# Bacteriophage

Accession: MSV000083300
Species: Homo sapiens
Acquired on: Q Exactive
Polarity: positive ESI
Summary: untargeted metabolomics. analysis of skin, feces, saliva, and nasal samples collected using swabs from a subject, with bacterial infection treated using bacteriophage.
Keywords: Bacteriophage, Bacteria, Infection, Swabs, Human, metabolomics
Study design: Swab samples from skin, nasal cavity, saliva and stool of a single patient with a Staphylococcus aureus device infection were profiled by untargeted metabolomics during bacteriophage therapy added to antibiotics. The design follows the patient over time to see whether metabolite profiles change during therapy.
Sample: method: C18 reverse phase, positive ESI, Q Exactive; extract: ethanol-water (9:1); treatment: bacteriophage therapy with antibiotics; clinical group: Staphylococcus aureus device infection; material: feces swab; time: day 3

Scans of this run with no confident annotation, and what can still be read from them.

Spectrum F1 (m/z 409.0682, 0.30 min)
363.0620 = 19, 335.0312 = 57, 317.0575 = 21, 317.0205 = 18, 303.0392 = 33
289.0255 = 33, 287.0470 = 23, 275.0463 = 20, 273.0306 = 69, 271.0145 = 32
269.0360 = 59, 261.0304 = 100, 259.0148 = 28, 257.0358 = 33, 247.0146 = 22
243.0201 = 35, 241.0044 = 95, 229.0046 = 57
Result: Candidate ion formulas, none certain: C17H14FN2O9+, score 0.17. Precursor loses CH2O2 to 363.0620, C6H10O5 to 247.0146, C6H12O6 to 229.0046.

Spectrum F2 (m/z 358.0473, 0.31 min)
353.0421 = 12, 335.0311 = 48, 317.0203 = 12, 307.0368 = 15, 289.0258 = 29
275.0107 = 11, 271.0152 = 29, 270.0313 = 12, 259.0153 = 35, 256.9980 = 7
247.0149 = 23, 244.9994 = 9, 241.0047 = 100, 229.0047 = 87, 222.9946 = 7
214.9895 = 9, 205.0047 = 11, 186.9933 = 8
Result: Likely metal adduct ion. Confidence 0.56.

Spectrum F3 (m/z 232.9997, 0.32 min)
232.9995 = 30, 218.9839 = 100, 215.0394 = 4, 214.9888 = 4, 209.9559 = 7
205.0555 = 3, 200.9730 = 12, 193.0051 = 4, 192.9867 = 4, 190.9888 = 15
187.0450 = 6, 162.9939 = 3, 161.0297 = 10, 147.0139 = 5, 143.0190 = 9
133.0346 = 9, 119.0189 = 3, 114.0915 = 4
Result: Precursor loses CH4O to 200.9730, C2H2O to 190.9888.

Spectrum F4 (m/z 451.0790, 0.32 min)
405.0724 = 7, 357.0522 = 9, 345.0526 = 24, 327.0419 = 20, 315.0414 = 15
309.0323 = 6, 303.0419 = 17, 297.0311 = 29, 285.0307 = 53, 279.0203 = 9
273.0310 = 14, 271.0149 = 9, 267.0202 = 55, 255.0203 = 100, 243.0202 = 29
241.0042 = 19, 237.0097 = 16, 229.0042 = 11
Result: Candidate ion formulas, none certain: C17H20N2NaO9S+, score 0.14.

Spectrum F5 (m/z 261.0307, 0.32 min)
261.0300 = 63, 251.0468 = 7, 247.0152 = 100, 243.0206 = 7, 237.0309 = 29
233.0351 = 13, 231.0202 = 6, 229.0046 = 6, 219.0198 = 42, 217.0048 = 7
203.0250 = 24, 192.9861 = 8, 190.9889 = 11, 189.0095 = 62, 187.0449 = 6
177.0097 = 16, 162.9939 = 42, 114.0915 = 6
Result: Candidate ion formulas, none certain: C5H14N2O6PS+, score 0.75; C10H10N2NaO3S+, score 0.18. The first would be C5H13N2O6PS as [M+H]+. Precursor loses CO to 233.0351, C2H2O to 219.0198.

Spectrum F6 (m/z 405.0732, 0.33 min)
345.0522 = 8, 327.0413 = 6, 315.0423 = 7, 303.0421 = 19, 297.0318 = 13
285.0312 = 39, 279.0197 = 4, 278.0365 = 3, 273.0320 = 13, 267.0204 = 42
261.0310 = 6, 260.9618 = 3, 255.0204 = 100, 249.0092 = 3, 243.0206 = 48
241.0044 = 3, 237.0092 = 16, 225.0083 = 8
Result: Precursor loses C5H8O4 to 273.0320, C6H10O5 to 243.0206.

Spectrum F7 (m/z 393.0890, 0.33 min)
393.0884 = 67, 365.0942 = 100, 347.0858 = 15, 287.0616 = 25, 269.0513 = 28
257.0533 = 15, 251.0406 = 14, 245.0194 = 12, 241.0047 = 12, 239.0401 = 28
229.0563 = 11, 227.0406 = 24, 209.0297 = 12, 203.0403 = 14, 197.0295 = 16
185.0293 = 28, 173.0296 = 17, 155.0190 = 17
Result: Candidate ion formulas, none certain: C12H17N4O11+, score 0.80. The first would be C12H16N4O11 as [M+H]+. Assuming C12H17N4O11+: peaks explained: 365.0942 C11H17N4O10+, 239.0401 C7H11O9+. Precursor loses CO to 365.0942.

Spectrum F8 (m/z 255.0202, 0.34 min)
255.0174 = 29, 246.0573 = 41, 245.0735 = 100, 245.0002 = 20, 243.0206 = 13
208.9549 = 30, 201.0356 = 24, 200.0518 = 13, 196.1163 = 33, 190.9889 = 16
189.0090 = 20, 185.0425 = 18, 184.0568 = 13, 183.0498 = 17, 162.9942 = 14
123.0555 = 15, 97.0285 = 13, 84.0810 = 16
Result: Small ions: 123.0555 C6H7N2O+.

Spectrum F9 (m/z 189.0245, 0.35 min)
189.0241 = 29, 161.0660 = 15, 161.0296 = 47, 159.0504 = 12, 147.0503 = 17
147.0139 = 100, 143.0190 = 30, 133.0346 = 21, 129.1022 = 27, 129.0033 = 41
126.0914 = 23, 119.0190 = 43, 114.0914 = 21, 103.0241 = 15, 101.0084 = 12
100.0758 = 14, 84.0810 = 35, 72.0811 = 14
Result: Precursor loses CO to 161.0296, C2H2O to 147.0139, CH2O2 to 143.0190, C2H4O2 to 129.0033.

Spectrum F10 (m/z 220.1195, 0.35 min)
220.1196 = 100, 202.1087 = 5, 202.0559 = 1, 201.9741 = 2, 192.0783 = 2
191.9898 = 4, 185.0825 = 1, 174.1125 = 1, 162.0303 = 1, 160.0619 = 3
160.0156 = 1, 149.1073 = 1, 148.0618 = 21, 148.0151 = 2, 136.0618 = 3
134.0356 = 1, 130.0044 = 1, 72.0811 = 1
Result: [M+H]+ of C10H13N5O, probably Zeatin, CC(=CCNc1nc[nH]c2ncnc1-2)CO. Confidence 0.70.
Ranked candidates for C10H13N5O [M+H]+: Zeatin, CC(=CCNc1nc[nH]c2ncnc1-2)CO 0.70; 3-ethyl-1-(7H-purin-6-yl)azetidin-3-ol, CCC1(O)CN(c2ncnc3nc[nH]c23)C1 0.10; not listed 0.20

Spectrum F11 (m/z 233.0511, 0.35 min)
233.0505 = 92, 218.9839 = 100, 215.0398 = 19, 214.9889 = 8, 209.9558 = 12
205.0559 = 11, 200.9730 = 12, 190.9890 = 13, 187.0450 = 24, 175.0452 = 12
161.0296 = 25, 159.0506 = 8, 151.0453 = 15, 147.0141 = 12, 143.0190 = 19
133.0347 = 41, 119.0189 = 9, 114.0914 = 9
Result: Precursor loses H2O to 215.0398, CO to 205.0559, CH2O2 to 187.0450.

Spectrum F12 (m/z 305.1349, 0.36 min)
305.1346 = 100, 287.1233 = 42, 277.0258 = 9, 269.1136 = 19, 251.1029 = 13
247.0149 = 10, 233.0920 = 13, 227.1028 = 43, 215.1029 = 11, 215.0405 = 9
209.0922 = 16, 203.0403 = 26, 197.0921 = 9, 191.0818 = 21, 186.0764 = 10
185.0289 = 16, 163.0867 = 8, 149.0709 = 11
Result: Precursor loses H2O to 287.1233, 2 H2O to 269.1136, 3 H2O to 251.1029.

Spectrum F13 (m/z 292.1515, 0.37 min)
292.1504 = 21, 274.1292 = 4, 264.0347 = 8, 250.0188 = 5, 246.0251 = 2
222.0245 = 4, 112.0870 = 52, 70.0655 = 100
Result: Precursor loses C6H12O6 to 112.0870. Small ions: 112.0870 C5H10N3+, 70.0655 C4H8N+. Often a marker: 70.0655 (proline immonium); isomers are possible.

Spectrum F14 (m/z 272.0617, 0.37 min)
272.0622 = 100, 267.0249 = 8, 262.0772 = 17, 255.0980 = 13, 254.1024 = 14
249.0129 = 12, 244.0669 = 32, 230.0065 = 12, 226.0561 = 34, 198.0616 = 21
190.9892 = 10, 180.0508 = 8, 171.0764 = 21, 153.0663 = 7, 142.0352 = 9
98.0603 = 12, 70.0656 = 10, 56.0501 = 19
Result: Precursor loses CO to 244.0669, CH2O2 to 226.0561, C2H2O3 to 198.0616. Small ions: 70.0656 C4H8N+. Often a marker: 70.0656 (proline immonium); isomers are possible.

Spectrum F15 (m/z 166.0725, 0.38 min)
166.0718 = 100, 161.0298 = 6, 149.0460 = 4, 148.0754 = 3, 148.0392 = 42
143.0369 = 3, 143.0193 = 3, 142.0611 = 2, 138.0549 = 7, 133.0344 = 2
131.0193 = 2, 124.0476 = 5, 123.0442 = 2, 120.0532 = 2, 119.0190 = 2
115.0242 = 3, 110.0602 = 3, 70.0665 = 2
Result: Best ion formula, uncertain: C6H8N5O+. The call may need more than this one scan.

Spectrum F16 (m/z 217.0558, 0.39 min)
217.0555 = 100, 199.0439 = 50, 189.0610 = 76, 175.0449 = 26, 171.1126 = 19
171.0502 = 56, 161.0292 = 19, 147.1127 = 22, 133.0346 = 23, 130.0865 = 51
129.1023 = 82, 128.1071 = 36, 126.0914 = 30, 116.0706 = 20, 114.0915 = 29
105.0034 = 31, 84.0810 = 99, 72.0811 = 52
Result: Precursor loses CO to 189.0610, C2H2O to 175.0449, CH2O2 to 171.0502.

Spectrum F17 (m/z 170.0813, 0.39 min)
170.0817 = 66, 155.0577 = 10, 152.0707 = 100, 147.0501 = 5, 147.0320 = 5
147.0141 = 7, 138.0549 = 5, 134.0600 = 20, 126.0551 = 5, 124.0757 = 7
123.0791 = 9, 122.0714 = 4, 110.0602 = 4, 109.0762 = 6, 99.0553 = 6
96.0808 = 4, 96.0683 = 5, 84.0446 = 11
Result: Likely formula C8H11NO3 ([M+H]+, ion C8H12NO3+). Confidence 0.90.
Ranked candidates for C8H11NO3 [M+H]+: pyridoxine, Cc1ncc(CO)c(CO)c1O 0.14; 2,5-bis(hydroxymethyl)-4-methylpyridin-3-ol, Cc1c(CO)cnc(CO)c1O 0.07; not listed 0.79

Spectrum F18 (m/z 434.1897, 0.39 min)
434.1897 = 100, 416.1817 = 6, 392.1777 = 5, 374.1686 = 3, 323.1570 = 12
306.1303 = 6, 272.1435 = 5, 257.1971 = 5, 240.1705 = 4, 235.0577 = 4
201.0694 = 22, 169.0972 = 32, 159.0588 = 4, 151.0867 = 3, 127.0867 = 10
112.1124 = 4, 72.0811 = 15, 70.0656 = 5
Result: Main product ions: 323.1570 C12H27N4O2S2+, 169.0972 C8H13N2O2+, 127.0867 C6H11N2O+, 72.0811 C4H10N+. Likely formula C17H31N5O4S2 ([M+H]+, ion C17H32N5O4S2+). Class: Carboxylic acids and derivatives. Confidence 0.87.

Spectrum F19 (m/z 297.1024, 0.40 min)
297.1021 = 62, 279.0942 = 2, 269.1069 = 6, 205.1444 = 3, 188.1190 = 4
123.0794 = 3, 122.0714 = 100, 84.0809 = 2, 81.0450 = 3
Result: Best ion formula, uncertain: C12H17N4O3S+. Confidence 0.78.

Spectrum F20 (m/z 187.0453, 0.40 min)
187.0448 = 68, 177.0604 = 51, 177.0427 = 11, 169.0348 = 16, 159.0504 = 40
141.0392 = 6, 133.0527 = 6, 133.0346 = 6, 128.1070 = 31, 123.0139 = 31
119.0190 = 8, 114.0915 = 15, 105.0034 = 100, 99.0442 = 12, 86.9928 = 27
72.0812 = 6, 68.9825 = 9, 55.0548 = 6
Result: Precursor loses H2O to 169.0348, CO to 159.0504.

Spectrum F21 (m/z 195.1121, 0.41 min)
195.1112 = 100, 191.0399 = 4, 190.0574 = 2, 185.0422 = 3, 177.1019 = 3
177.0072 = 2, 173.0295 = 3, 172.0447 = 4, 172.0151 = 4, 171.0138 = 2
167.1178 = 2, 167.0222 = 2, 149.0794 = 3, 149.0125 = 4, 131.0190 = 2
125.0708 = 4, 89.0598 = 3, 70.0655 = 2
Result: Precursor loses H2O to 177.1019, CO to 167.1178. Small ions: 167.1178 C9H15N2O+, 125.0708 C6H9N2O+, 89.0598 C4H9O2+, 70.0655 C4H8N+. Often a marker: 89.0598 (polyethylene glycol unit), 70.0655 (proline immonium); isomers are possible.

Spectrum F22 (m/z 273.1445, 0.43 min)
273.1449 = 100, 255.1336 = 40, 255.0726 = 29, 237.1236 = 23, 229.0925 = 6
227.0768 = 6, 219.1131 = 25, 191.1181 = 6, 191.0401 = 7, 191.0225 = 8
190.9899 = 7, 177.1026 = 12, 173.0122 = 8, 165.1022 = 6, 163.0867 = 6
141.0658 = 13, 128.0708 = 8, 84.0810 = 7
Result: Best ion formula, uncertain: C12H21N2O5+. A better scan would help confirm this. Confidence 0.78.
Ranked candidates for C12H20N2O5 [M+H]+: CC(O)C(O)Cc1cnc(C(O)C(O)C(C)O)cn1 0.05; CC(O)C(O)Cc1cncc(C(O)C(O)C(C)O)n1 0.04; 1-[5-(4,4-dihydroxybutyl)pyrazin-2-yl]butane-1,2,3-triol, CC(O)C(O)C(O)c1cnc(CCCC(O)O)cn1 0.03; not listed 0.88

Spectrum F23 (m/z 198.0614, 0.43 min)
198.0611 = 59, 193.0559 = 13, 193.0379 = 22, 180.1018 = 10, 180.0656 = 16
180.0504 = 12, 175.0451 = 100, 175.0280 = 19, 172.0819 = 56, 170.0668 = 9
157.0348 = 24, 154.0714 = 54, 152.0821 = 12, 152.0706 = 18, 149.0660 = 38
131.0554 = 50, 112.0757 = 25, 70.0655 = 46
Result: Precursor loses H2O to 180.0504, CO2 to 154.0714.

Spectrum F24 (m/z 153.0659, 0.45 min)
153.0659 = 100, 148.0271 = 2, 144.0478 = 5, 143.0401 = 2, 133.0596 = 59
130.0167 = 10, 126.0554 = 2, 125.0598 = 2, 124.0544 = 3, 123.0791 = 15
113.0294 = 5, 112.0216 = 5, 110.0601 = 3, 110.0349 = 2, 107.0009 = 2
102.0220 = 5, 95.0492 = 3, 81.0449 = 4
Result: Likely formula C7H8N2O2 ([M+H]+, ion C7H9N2O2+).

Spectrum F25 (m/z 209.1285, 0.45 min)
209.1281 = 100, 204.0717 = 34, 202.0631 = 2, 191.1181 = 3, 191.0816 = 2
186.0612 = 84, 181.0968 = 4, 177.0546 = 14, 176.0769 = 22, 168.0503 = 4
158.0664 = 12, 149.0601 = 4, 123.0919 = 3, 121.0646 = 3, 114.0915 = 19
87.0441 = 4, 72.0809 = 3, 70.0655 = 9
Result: Best ion formula, uncertain: C11H17N2O2+. Some main peaks are unassigned, so the spectrum may be mixed.
